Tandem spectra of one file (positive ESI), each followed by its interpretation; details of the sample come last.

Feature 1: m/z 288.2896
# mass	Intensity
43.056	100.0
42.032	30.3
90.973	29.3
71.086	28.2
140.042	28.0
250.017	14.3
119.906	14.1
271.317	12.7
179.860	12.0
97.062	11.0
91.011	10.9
Ion formula probably C17H38NO2+. Much of the strong signal is not assigned to this ion. RT 7.8 min.

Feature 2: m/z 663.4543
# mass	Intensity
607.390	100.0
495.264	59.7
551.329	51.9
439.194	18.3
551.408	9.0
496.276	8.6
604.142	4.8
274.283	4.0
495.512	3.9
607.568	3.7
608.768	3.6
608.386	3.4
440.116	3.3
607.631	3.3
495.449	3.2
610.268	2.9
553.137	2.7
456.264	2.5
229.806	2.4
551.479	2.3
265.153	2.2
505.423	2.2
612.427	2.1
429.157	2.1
Likely Tris(2,4-di-tert-butylphenyl)phosphate, CC(C)(C)c1ccc(OP(=O)(Oc2ccc(C(C)(C)C)cc2C(C)(C)C)Oc2ccc(C(C)(C)C)cc2C(C)(C)C)c(C(C)(C)C)c1 (C42H63O4P, [M+H]+). RT 7.9 min.
Ranked candidates for C42H63O4P [M+H]+: Tris(2,4-di-tert-butylphenyl)phosphate, CC(C)(C)c1ccc(OP(=O)(Oc2ccc(C(C)(C)C)cc2C(C)(C)C)Oc2ccc(C(C)(C)C)cc2C(C)(C)C)c(C(C)(C)C)c1, p=0.75 | tris(3,5-ditert-butylphenyl) phosphate, CC(C)(C)c1cc(OP(=O)(Oc2cc(C(C)(C)C)cc(C(C)(C)C)c2)Oc2cc(C(C)(C)C)cc(C(C)(C)C)c2)cc(C(C)(C)C)c1, p=0.04 | other, p=0.21

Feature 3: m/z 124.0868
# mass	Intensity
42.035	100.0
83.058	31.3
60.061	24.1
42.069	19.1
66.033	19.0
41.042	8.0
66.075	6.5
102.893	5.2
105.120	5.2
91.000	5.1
Composition C6H10N3+; not identified further. This scan alone may not settle the call. RT 7.9 min.

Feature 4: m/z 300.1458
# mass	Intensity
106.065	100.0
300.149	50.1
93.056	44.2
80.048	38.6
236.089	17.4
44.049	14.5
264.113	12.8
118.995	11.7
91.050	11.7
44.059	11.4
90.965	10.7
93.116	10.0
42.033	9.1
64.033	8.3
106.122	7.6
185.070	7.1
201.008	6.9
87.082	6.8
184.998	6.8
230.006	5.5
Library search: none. Formula: undetermined. By mass alone: 106.065 C7H8N+, 42.033 C2H4N+. RT 8.0 min.

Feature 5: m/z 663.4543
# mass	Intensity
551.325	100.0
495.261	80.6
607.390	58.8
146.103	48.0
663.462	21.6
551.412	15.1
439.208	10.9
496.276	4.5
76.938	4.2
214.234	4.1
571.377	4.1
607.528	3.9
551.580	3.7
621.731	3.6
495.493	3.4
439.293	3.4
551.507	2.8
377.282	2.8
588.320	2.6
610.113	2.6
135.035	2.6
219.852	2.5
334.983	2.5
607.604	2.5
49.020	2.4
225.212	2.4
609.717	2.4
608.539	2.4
Likely Tris(2,4-di-tert-butylphenyl)phosphate, CC(C)(C)c1ccc(OP(=O)(Oc2ccc(C(C)(C)C)cc2C(C)(C)C)Oc2ccc(C(C)(C)C)cc2C(C)(C)C)c(C(C)(C)C)c1 (C42H63O4P, [M+H]+). Likely class: Organic phosphoric acids and derivatives. This scan alone may not settle the call. RT 8.2 min.
Ranked candidates for C42H63O4P [M+H]+: Tris(2,4-di-tert-butylphenyl)phosphate, CC(C)(C)c1ccc(OP(=O)(Oc2ccc(C(C)(C)C)cc2C(C)(C)C)Oc2ccc(C(C)(C)C)cc2C(C)(C)C)c(C(C)(C)C)c1, p=0.77 | other, p=0.23

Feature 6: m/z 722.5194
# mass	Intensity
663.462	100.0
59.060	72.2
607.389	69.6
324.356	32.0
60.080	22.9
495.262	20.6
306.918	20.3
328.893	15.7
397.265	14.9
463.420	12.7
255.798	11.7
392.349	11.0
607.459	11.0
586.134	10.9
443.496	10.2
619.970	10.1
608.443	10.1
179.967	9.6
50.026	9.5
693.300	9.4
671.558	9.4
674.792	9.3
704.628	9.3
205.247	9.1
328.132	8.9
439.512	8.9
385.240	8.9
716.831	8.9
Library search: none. Formula: undetermined. By mass alone: 60.080 C3H10N+, 59.060 C2H7N2+. RT 8.3 min.

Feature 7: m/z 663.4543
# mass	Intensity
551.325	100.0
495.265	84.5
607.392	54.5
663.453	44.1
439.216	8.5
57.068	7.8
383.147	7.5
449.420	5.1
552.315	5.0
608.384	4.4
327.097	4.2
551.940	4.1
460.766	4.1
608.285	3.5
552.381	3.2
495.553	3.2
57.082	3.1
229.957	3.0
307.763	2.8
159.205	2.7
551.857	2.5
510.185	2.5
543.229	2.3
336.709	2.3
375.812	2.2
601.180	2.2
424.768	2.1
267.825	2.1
Tentatively Tris(2,4-di-tert-butylphenyl)phosphate, CC(C)(C)c1ccc(OP(=O)(Oc2ccc(C(C)(C)C)cc2C(C)(C)C)Oc2ccc(C(C)(C)C)cc2C(C)(C)C)c(C(C)(C)C)c1 or a related isomer (C42H63O4P, [M+H]+). This scan alone may not settle the call. RT 8.3 min.
Ranked candidates for C42H63O4P [M+H]+: Tris(2,4-di-tert-butylphenyl)phosphate, CC(C)(C)c1ccc(OP(=O)(Oc2ccc(C(C)(C)C)cc2C(C)(C)C)Oc2ccc(C(C)(C)C)cc2C(C)(C)C)c(C(C)(C)C)c1, p=0.29 | other, p=0.71

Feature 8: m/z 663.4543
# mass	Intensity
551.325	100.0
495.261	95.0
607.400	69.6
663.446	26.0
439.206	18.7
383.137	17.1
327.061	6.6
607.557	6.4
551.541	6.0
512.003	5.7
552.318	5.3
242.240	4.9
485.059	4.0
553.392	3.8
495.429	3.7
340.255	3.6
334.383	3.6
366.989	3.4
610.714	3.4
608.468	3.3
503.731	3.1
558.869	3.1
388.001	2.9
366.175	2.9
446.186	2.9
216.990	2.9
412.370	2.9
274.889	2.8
Tentatively Tris(2,4-di-tert-butylphenyl)phosphate, CC(C)(C)c1ccc(OP(=O)(Oc2ccc(C(C)(C)C)cc2C(C)(C)C)Oc2ccc(C(C)(C)C)cc2C(C)(C)C)c(C(C)(C)C)c1 or a related isomer (C42H63O4P, [M+H]+). RT 8.5 min.

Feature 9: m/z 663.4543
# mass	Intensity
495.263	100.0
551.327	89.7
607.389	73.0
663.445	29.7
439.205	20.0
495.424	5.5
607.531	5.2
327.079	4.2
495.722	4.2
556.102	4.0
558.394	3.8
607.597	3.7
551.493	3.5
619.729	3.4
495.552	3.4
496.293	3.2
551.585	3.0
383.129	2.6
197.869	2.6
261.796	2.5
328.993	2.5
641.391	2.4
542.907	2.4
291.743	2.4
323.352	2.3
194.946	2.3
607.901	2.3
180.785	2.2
Tentatively Tris(2,4-di-tert-butylphenyl)phosphate, CC(C)(C)c1ccc(OP(=O)(Oc2ccc(C(C)(C)C)cc2C(C)(C)C)Oc2ccc(C(C)(C)C)cc2C(C)(C)C)c(C(C)(C)C)c1 or a related isomer (C42H63O4P, [M+H]+). This scan alone may not settle the call. RT 8.6 min.
Ranked candidates for C42H63O4P [M+H]+: Tris(2,4-di-tert-butylphenyl)phosphate, CC(C)(C)c1ccc(OP(=O)(Oc2ccc(C(C)(C)C)cc2C(C)(C)C)Oc2ccc(C(C)(C)C)cc2C(C)(C)C)c(C(C)(C)C)c1, p=0.29 | other, p=0.71

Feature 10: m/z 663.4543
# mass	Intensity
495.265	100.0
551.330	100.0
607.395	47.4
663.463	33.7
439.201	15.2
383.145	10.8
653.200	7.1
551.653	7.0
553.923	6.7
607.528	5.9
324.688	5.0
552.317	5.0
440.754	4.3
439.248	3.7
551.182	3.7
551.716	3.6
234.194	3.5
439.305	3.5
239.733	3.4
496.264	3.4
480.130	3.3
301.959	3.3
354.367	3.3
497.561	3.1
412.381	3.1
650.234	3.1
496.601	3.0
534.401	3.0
Composition C42H64O4P+; not identified further. This scan alone may not settle the call. RT 8.9 min.

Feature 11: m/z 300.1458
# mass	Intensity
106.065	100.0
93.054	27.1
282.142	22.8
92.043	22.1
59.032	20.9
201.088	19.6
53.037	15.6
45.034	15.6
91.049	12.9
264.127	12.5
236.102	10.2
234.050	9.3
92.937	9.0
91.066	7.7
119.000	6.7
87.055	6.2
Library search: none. Formula: undetermined. By mass alone: 106.065 C7H8N+, 87.055 C3H7N2O+, 45.034 C2H5O+. RT 8.9 min.

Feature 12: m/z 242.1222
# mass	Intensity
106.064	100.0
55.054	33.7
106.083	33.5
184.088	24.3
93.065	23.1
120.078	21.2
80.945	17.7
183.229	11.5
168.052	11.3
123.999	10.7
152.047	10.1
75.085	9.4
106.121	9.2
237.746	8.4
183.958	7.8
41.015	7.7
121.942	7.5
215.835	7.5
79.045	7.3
Ion formula probably C12H20NO2S+. This scan alone may not settle the call. Much of the strong signal is not assigned to this ion. RT 9.0 min.

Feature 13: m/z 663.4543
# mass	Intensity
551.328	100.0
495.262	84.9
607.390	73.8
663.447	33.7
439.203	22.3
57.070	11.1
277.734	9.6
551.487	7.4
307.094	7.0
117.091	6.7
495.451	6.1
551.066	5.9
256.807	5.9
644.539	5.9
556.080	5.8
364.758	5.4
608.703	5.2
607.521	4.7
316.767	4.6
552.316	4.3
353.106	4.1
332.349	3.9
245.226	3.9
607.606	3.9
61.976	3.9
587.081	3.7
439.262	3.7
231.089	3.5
Likely Tris(2,4-di-tert-butylphenyl)phosphate, CC(C)(C)c1ccc(OP(=O)(Oc2ccc(C(C)(C)C)cc2C(C)(C)C)Oc2ccc(C(C)(C)C)cc2C(C)(C)C)c(C(C)(C)C)c1 (C42H63O4P, [M+H]+). This scan alone may not settle the call. RT 9.0 min.
Ranked candidates for C42H63O4P [M+H]+: Tris(2,4-di-tert-butylphenyl)phosphate, CC(C)(C)c1ccc(OP(=O)(Oc2ccc(C(C)(C)C)cc2C(C)(C)C)Oc2ccc(C(C)(C)C)cc2C(C)(C)C)c(C(C)(C)C)c1, p=0.74 | tris(3,5-ditert-butylphenyl) phosphate, CC(C)(C)c1cc(OP(=O)(Oc2cc(C(C)(C)C)cc(C(C)(C)C)c2)Oc2cc(C(C)(C)C)cc(C(C)(C)C)c2)cc(C(C)(C)C)c1, p=0.04 | other, p=0.22

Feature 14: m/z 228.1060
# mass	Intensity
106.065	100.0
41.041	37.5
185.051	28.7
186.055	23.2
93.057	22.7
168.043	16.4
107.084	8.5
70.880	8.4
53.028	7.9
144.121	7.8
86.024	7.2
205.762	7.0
Ion formula probably C11H18NO2S+. The call may need more than this one scan. RT 9.1 min.

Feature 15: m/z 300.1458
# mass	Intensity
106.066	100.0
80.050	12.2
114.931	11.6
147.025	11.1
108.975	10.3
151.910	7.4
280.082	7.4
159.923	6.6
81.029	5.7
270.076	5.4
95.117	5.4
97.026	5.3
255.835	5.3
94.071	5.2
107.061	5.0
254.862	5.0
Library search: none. Formula: undetermined. By mass alone: 107.061 C6H7N2+, 80.050 C5H6N+. RT 9.1 min.

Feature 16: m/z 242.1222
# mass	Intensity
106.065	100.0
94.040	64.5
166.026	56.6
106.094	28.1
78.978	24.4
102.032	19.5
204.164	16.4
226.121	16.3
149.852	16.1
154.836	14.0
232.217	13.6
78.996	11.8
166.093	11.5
Ion formula probably C12H20NO2S+. This scan alone may not settle the call. Much of the strong signal is not assigned to this ion. RT 9.1 min.

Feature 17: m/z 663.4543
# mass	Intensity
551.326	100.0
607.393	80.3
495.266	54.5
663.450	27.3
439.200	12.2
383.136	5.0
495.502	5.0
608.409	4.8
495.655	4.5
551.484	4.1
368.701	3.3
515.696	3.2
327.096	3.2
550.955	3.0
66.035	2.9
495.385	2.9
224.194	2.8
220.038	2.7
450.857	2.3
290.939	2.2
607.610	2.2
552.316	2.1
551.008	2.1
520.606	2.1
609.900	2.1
Likely Tris(2,4-di-tert-butylphenyl)phosphate, CC(C)(C)c1ccc(OP(=O)(Oc2ccc(C(C)(C)C)cc2C(C)(C)C)Oc2ccc(C(C)(C)C)cc2C(C)(C)C)c(C(C)(C)C)c1 (C42H63O4P, [M+H]+). Likely class: Organic phosphoric acids and derivatives. This scan alone may not settle the call. RT 9.2 min.
Ranked candidates for C42H63O4P [M+H]+: Tris(2,4-di-tert-butylphenyl)phosphate, CC(C)(C)c1ccc(OP(=O)(Oc2ccc(C(C)(C)C)cc2C(C)(C)C)Oc2ccc(C(C)(C)C)cc2C(C)(C)C)c(C(C)(C)C)c1, p=0.87 | other, p=0.13

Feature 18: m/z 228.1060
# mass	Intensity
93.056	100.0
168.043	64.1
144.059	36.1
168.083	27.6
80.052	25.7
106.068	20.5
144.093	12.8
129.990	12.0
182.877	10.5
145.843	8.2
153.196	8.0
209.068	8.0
Ion formula probably C11H18NO2S+. The call may need more than this one scan. RT 9.2 min.

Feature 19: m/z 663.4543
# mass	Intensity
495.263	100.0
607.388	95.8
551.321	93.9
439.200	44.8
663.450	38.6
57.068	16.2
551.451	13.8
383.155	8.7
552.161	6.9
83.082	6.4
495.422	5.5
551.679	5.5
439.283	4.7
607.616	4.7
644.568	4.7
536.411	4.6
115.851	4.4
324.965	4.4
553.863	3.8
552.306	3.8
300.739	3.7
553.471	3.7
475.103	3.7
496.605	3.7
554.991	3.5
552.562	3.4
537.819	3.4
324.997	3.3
Likely Tris(2,4-di-tert-butylphenyl)phosphate, CC(C)(C)c1ccc(OP(=O)(Oc2ccc(C(C)(C)C)cc2C(C)(C)C)Oc2ccc(C(C)(C)C)cc2C(C)(C)C)c(C(C)(C)C)c1 (C42H63O4P, [M+H]+). This scan alone may not settle the call. RT 9.3 min.
Ranked candidates for C42H63O4P [M+H]+: Tris(2,4-di-tert-butylphenyl)phosphate, CC(C)(C)c1ccc(OP(=O)(Oc2ccc(C(C)(C)C)cc2C(C)(C)C)Oc2ccc(C(C)(C)C)cc2C(C)(C)C)c(C(C)(C)C)c1, p=0.74 | tris(3,5-ditert-butylphenyl) phosphate, CC(C)(C)c1cc(OP(=O)(Oc2cc(C(C)(C)C)cc(C(C)(C)C)c2)Oc2cc(C(C)(C)C)cc(C(C)(C)C)c2)cc(C(C)(C)C)c1, p=0.04 | other, p=0.22

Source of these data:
Source: Rattus norvegicus
Sample: group: pooled sample per diet group; method: lipidomics CSH MS/MS positive; material: plasma; treatment: resistant starch (high-amylose starch)
Dataset: Metabolomics Workbench ST000343 - GNPS - Modification of metabolites by gut microbiota in response to diet
MassIVE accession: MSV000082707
